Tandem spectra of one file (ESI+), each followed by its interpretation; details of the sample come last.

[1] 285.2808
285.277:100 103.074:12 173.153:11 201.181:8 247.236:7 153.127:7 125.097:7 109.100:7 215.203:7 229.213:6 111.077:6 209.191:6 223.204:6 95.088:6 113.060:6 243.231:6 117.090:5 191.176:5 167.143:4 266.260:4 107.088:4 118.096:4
Best ion formula, uncertain: C18H37O2+. A better scan would help confirm this. Eluted at 1.0 min.

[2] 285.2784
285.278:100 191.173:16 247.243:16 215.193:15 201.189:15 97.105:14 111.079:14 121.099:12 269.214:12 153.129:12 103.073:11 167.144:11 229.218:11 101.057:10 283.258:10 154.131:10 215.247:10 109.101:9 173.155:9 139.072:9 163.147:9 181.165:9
Best ion formula, uncertain: C18H37O2+. Eluted at 1.1 min.

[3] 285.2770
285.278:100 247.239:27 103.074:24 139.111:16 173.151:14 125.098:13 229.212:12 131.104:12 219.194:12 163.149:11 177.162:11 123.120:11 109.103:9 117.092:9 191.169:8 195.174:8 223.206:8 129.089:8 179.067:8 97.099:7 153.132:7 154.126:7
Best ion formula, uncertain: C18H37O2+. Eluted at 1.3 min.

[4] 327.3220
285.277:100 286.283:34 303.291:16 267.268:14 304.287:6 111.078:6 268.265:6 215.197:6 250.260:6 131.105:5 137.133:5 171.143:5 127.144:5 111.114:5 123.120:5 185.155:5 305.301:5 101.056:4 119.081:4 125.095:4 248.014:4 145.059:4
Best ion formula, uncertain: C21H43O2+. A better scan would help confirm this. (p = 0.58). Eluted at 1.7 min.
Annotated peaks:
125.095 C8H13O+
131.105 C7H15O2+
137.133 C10H17+
215.197 C13H27O2+
267.268 C18H35O+
285.277 C18H37O2+

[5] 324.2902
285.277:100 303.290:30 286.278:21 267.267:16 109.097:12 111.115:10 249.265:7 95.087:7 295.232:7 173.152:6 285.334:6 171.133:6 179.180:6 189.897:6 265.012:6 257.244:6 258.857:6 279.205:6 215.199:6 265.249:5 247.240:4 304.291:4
Best ion formula, uncertain: C20H38NO2+. (p = 0.61). Eluted at 1.7 min.
Annotated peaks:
95.087 C7H11+
111.115 C8H15+
173.152 C10H21O2+
179.180 C13H23+
215.199 C13H27O2+
247.240 C18H31+
257.244 C16H33O2+
265.249 C18H33O+
267.267 C18H35O+
285.277 C18H37O2+

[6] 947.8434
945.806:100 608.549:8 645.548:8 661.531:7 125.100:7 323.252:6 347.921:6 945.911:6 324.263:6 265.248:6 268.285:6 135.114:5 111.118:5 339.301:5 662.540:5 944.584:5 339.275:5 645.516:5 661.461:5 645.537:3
Best ion formula, uncertain: C63H111O5+. Some main peaks are unassigned, so the spectrum may be mixed. Eluted at 9.1 min.

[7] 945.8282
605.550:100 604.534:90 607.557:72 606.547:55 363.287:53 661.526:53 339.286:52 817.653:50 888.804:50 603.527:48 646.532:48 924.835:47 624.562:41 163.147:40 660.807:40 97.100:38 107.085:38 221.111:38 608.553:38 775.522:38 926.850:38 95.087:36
C63H109O5+; most likely C63H110O6 as [M+H-H2O]+. No structure assigned. (p = 0.75). Eluted at 9.2 min.
Annotated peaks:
95.087 C7H11+
97.100 C7H13+
107.085 C8H11+
163.147 C12H19+
339.286 C21H39O3+
363.287 C23H39O3+
603.527 C39H71O4+
605.550 C39H73O4+
607.557 C39H75O4+

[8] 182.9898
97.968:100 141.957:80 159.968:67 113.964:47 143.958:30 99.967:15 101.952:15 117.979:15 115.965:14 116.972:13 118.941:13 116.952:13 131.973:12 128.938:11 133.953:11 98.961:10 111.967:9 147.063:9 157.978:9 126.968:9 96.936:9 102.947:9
Likely inorganic or metal-containing ion. (p = 0.80). Eluted at 10.0 min.

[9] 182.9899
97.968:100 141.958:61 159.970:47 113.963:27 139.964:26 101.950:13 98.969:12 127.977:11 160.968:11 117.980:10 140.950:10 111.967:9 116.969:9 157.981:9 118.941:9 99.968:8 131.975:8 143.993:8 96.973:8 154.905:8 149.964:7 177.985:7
Likely inorganic or metal-containing ion. (p = 0.80). Eluted at 10.0 min.

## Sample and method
Species: Homo sapiens
MS platform: maXis
Preparation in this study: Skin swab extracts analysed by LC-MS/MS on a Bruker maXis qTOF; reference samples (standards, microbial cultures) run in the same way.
Sample metadata: material: skin swab
Dataset: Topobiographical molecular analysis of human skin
